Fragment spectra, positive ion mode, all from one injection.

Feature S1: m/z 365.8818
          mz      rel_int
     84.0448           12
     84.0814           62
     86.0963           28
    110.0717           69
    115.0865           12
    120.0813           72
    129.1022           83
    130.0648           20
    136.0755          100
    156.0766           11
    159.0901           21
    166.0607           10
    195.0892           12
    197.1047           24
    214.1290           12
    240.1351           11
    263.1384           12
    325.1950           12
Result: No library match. Formula: undetermined. Fragments with one fitting formula: 156.0766 C6H10N3O2+, 130.0648 C9H8N+, 129.1022 C6H13N2O+, 120.0813 C8H10N+, 115.0865 C5H11N2O+, 86.0963 C5H12N+, 84.0814 C5H10N+, 84.0448 C4H6NO+. Possible markers: 130.0648 (indole methylene), 120.0813 (phenylalanine immonium), 86.0963 (leucine or isoleucine immonium). Retention time: 3.6 min.

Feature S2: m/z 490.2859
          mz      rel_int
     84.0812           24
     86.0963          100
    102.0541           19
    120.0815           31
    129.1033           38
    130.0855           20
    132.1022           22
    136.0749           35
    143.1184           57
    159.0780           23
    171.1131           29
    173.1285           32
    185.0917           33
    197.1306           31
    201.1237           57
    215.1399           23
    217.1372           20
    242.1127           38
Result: Best ion formula, uncertain: C21H40N5O8+. A better scan would help confirm this. Retention time: 3.6 min.
Peaks:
  242.1127: C10H16N3O4+
  215.1399: C10H19N2O3+
  201.1237: C9H17N2O3+
  185.0917: C8H13N2O3+
  173.1285: C8H17N2O2+
  171.1131: C8H15N2O2+
  143.1184: C7H15N2O+
  132.1022: C6H14NO2+
  130.0855: C6H12NO2+
  129.1033: C6H13N2O+
  120.0815: C8H10N+
  86.0963: C5H12N+
  84.0812: C5H10N+

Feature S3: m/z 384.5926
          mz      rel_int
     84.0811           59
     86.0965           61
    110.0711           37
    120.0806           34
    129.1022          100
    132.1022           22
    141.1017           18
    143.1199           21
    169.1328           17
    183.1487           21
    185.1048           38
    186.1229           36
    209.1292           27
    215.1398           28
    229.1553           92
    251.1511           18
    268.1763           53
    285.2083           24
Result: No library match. Formula: undetermined. Fragments with one fitting formula: 132.1022 C6H14NO2+, 129.1022 C6H13N2O+, 120.0806 C8H10N+, 110.0711 C5H8N3+, 86.0965 C5H12N+, 84.0811 C5H10N+. Possible markers: 120.0806 (phenylalanine immonium), 110.0711 (histidine immonium), 86.0965 (leucine or isoleucine immonium). Retention time: 3.8 min.

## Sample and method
Organism or sample type: Kyphosus
MS platform: maXis
Method: polar C18, ESI positive, DDA, maXis HD
Material: gut digesta
Gut section: hindgut 1
Extract: 50% MeOH/H2O
Study: Fishgut Samples from Kona June 2019
MassIVE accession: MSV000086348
